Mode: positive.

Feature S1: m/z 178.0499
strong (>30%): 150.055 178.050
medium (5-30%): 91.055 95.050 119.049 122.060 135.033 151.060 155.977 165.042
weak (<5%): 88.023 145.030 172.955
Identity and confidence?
C9H8NO3+; most likely C9H7NO3 as [M+H]+. No structure assigned. It comes off at 3.6 min.
Peak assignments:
  91.055 C7H7+ loss of C2HNO3
  95.050 C6H7O+ loss of C3HNO2
  119.049 C8H7O+ loss of CHNO2
  122.060 C7H8NO+ loss of C2O2
  150.055 C8H8NO2+ loss of CO
  165.042 C8H7NO3+•
  178.050 precursor
Chance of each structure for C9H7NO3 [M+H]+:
  5-Methoxyisatin, COc1ccc2c(c1)C(=O)C(=O)N2, p=0.18
  none of these, p=0.82

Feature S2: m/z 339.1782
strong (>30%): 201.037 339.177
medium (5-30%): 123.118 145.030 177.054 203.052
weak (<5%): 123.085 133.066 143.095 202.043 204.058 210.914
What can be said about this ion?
C16H28NaO6+; most likely C16H28O6 as [M+Na]+. No structure assigned. Another ion of the same compound would help confirm this. It comes off at 3.4 min.
Peak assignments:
  177.054 C10H9O3+
  201.037 C6H10NaO6+
  203.052 C6H12NaO6+
  339.177 precursor

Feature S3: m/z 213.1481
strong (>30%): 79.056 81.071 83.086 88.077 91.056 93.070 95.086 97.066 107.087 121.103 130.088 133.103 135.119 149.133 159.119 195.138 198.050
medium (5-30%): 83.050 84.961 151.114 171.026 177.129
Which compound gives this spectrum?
Composition C12H21O3+; not identified further. Another ion of the same compound would help confirm this. It comes off at 3.6 min.

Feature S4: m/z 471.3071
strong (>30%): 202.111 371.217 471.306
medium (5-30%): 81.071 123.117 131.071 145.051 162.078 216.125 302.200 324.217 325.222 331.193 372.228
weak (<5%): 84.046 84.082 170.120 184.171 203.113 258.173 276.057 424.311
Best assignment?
Ion formula probably C24H43N2O7+. It comes off at 3.7 min.
Peak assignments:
  84.082 C5H10N+
  123.117 C9H15+
  131.071 C6H11O3+
  162.078 C9H10N2O+•
  184.171 C11H22NO+
  202.111 C12H14N2O+•
  258.173 C16H22N2O+•
  324.217 C18H30NO4+
  371.217 C18H31N2O6+
  372.228 C18H32N2O6+•
  471.306 precursor

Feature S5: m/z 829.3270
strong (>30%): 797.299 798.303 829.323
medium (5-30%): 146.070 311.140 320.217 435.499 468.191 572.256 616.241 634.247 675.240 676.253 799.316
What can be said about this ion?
Composition C41H50N4NaO13+; not identified further. Another ion of the same compound would help confirm this. It comes off at 3.4 min.

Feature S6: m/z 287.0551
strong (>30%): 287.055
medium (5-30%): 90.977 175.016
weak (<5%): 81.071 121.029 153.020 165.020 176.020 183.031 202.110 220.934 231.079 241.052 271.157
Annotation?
Ion formula probably C15H11O6+. Possibly formed in the source. It comes off at 3.9 min.

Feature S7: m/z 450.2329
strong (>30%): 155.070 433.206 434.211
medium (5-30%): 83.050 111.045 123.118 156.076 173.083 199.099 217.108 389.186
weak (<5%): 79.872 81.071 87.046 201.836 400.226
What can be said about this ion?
Composition C20H36NO10+; not identified further. It comes off at 3.7 min.
Peak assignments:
  83.050 C5H7O+
  111.045 C6H7O2+
  123.118 C9H15+
  155.070 C8H11O3+
  173.083 C11H11NO+•
  217.108 C10H17O5+

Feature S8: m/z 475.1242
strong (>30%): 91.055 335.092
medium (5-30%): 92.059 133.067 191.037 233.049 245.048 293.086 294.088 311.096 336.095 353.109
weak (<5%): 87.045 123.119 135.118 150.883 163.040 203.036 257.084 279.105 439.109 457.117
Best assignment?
Fragments with one fitting formula: 91.055 C7H7+. It comes off at 3.3 min.

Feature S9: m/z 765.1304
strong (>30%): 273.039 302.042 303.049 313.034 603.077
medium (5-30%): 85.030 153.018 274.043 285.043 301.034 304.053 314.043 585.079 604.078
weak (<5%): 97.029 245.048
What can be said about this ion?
C36H29O19+; most likely C36H28O19 as [M+H]+. No structure assigned. It comes off at 3.4 min.

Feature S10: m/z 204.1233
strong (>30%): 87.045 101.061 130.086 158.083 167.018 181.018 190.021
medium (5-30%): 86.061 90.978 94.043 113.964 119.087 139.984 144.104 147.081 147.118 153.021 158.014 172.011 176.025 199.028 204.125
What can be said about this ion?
Composition C9H18NO4+; not identified further. This scan alone may not settle the call. Some main peaks are unassigned, so the spectrum may be mixed. It comes off at 3.8 min.

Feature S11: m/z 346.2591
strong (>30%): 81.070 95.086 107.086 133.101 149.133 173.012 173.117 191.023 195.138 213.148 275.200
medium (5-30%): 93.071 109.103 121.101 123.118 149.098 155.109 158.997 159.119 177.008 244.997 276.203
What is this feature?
C18H36NO5+; most likely C18H32O5 as [M+NH4]+. No structure assigned. It comes off at 3.6 min.

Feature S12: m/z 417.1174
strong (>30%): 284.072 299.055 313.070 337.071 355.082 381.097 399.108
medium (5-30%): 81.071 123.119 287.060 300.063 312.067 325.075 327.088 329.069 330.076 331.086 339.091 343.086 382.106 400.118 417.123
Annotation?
C21H21O9+; most likely C21H20O9 as [M+H]+. No structure assigned. It comes off at 3.4 min.

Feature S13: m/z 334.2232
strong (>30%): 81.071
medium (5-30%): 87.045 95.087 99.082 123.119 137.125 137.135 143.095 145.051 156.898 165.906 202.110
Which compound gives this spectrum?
Ion formula probably C16H32NO6+. Another ion of the same compound would help confirm this. It comes off at 3.4 min.
Peak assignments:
  81.071 C6H9+
  87.045 C4H7O2+
  145.051 C6H9O4+

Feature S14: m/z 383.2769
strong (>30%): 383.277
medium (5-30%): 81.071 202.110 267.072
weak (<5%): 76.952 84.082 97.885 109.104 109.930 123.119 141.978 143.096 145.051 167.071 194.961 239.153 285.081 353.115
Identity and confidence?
Fragments with one fitting formula: 167.071 C9H11O3+, 145.051 C7H5N4+. It comes off at 3.7 min.

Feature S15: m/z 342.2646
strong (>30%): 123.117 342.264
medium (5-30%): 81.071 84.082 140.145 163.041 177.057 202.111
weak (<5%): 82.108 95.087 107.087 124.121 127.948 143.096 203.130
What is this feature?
Ion formula probably C19H36NO4+. This scan alone may not settle the call. It comes off at 3.3 min.
Peak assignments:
  81.071 C6H9+
  84.082 C5H10N+
  95.087 C7H11+
  107.087 C8H11+
  123.117 C9H15+
  342.264 precursor

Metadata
Sample origin: Zea mays
Acquired on: Q-Exactive
Method: Q-Exactive LC-MS/MS
Health: healthy
Study: 3D-Maize I
Tags: Maize, Metabolomics, LC-MS/MS
Repository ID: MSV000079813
